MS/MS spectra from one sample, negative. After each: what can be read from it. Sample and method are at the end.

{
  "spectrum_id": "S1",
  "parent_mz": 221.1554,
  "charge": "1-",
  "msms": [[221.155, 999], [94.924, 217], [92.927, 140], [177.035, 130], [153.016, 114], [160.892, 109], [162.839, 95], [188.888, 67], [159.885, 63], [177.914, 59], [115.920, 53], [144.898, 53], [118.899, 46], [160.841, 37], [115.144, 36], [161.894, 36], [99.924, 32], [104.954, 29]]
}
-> Tentative composition C14H21O2-. The spectrum may be mixed. Eluted at 1217 s. Collision energy 25.

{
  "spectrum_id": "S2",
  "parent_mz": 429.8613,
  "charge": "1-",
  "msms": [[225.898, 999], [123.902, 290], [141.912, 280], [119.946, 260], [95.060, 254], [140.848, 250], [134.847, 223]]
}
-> Reads as inorganic or metal-containing ion. Estimated probability 0.65. Eluted at 1223 s. Collision energy 25.

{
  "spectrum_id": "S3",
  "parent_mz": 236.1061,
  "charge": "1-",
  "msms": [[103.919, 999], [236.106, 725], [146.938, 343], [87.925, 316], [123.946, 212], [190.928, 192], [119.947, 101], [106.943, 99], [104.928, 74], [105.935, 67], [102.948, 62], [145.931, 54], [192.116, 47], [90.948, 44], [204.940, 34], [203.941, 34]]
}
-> Reads as inorganic or metal-containing ion. Estimated probability 0.80. The spectrum may be mixed. Eluted at 1218 s. Collision energy 25.

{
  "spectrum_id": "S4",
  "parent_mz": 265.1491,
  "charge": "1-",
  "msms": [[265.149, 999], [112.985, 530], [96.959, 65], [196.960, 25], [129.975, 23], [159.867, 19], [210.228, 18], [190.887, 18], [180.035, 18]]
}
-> Reads as inorganic or metal-containing ion. Estimated probability 0.80. Eluted at 1226 s. Collision energy 25.

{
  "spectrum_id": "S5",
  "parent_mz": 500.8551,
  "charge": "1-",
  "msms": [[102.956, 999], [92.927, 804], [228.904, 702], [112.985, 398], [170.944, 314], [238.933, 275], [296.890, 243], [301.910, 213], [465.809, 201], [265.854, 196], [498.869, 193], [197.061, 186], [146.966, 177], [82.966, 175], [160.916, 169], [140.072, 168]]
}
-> Reads as inorganic or metal-containing ion. Estimated probability 0.80. Eluted at 1222 s. Collision energy 25.

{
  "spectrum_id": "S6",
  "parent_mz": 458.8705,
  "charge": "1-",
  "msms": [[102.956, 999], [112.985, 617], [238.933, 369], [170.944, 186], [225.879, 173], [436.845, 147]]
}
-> Reads as inorganic or metal-containing ion. Estimated probability 0.80. Eluted at 1220 s. Collision energy 25.

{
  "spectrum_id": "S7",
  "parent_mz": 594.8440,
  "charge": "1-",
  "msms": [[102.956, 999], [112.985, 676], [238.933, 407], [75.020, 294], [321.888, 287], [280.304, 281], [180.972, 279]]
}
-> Reads as inorganic or metal-containing ion. Estimated probability 0.80. Eluted at 1228 s. Collision energy 25.

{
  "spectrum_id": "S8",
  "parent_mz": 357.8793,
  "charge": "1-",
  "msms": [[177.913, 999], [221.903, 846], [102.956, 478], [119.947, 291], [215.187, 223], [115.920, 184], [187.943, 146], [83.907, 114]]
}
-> Reads as inorganic or metal-containing ion. Estimated probability 0.80. Eluted at 1222 s. Collision energy 25.

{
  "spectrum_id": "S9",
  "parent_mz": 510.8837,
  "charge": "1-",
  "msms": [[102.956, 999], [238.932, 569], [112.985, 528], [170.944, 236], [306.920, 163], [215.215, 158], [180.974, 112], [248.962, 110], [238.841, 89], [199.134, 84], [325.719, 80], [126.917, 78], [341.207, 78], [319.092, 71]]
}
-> Reads as inorganic or metal-containing ion. Estimated probability 0.80. Eluted at 1210 s. Collision energy 25.

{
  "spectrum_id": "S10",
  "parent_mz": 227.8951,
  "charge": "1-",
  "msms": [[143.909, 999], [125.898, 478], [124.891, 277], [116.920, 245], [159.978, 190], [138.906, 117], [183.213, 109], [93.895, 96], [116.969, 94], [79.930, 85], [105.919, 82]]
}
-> Reads as inorganic or metal-containing ion. Estimated probability 0.80. Eluted at 1216 s. Collision energy 25.

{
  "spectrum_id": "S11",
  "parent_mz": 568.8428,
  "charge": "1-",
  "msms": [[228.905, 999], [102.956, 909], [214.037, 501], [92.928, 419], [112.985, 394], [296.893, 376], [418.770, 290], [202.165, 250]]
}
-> Reads as inorganic or metal-containing ion. Estimated probability 0.80. Eluted at 1222 s. Collision energy 25.

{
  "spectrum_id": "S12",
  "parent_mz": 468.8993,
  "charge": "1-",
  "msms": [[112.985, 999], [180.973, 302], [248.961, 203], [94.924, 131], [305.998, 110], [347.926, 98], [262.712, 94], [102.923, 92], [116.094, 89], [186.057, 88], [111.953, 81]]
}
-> Probably not a sample metabolite as such: salt cluster ion, C7H3O10F6Na3K-. Estimated probability 0.67. Eluted at 1216 s. Collision energy 25.

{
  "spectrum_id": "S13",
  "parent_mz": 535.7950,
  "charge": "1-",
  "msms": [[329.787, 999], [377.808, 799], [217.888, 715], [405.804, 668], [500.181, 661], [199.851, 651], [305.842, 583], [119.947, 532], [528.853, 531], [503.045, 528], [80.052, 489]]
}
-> Reads as inorganic or metal-containing ion. Estimated probability 0.65. Eluted at 1212 s. Collision energy 25.

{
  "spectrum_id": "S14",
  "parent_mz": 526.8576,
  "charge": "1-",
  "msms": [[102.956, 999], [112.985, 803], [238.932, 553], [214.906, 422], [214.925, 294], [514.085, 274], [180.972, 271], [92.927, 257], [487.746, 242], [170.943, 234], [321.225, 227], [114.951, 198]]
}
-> Reads as inorganic or metal-containing ion. Estimated probability 0.80. Eluted at 1229 s. Collision energy 25.

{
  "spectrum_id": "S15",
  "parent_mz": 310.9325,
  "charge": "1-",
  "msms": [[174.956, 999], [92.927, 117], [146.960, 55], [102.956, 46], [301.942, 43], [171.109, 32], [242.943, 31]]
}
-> Reads as inorganic or metal-containing ion. Estimated probability 0.80. The spectrum may be mixed. Eluted at 1214 s. Collision energy 25.

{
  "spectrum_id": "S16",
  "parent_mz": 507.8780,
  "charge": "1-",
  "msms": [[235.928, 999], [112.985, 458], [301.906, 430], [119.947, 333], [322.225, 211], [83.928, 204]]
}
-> Reads as inorganic or metal-containing ion. Estimated probability 0.80. Eluted at 1220 s. Collision energy 25.

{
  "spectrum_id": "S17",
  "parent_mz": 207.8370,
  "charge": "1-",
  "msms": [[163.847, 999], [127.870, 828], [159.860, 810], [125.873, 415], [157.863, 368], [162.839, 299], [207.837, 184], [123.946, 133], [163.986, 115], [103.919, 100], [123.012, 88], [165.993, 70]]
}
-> Reads as inorganic or metal-containing ion. Estimated probability 0.80. Eluted at 1219 s. Collision energy 25.

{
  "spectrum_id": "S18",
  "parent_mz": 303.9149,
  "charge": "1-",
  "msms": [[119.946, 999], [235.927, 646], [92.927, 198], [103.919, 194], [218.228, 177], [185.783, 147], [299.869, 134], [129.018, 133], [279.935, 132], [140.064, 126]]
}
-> Reads as inorganic or metal-containing ion. Estimated probability 0.80. Eluted at 1224 s. Collision energy 25.

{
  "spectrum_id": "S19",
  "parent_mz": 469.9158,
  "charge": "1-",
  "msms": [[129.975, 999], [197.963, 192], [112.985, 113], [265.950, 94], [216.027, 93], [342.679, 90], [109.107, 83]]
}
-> Probably not a sample metabolite as such: salt cluster ion, C6H6NO15Na6-. Estimated probability 0.76. Eluted at 1225 s. Collision energy 25.

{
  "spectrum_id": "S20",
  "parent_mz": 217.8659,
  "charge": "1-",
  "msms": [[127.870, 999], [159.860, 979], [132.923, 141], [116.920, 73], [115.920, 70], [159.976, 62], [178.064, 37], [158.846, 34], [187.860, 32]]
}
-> Reads as inorganic or metal-containing ion. Estimated probability 0.80. Eluted at 1229 s. Collision energy 25.

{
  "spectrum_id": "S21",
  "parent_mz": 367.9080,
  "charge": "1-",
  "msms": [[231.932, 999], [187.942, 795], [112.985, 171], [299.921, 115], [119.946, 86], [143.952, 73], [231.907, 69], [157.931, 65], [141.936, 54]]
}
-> Reads as inorganic or metal-containing ion. Estimated probability 0.80. Eluted at 1221 s. Collision energy 25.

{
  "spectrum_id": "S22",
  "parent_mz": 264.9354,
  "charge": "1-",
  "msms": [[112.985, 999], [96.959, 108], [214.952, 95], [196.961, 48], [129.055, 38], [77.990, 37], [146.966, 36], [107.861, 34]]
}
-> Reads as inorganic or metal-containing ion. A better scan would help confirm this. Estimated probability 0.78. The spectrum may be mixed. Eluted at 1224 s. Collision energy 25.

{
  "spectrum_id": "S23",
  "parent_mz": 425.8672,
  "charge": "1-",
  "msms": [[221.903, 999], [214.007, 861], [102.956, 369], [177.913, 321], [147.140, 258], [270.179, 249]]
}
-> Reads as inorganic or metal-containing ion. Estimated probability 0.80. Eluted at 1222 s. Collision energy 25.

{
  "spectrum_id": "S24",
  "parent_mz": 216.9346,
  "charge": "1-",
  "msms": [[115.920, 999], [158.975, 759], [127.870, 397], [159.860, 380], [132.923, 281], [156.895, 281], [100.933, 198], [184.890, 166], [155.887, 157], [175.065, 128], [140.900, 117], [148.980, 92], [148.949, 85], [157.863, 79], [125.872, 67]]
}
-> Reads as inorganic or metal-containing ion. Estimated probability 0.80. Eluted at 1218 s. Collision energy 25.

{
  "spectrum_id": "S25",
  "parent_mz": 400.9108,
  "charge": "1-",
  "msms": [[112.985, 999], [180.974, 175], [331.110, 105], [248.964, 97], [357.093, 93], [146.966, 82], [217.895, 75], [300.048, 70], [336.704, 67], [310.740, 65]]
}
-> Reads as inorganic or metal-containing ion. Estimated probability 0.80. Eluted at 1224 s. Collision energy 25.

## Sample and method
Source: Homo sapiens
Instrument: ABI Sciex 6600 TripleTOF
Study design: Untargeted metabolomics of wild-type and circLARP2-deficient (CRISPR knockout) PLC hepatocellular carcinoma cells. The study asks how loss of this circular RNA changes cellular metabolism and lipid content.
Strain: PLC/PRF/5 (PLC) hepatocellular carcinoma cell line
Genotype: wild type
Material: Cultured cells
Sample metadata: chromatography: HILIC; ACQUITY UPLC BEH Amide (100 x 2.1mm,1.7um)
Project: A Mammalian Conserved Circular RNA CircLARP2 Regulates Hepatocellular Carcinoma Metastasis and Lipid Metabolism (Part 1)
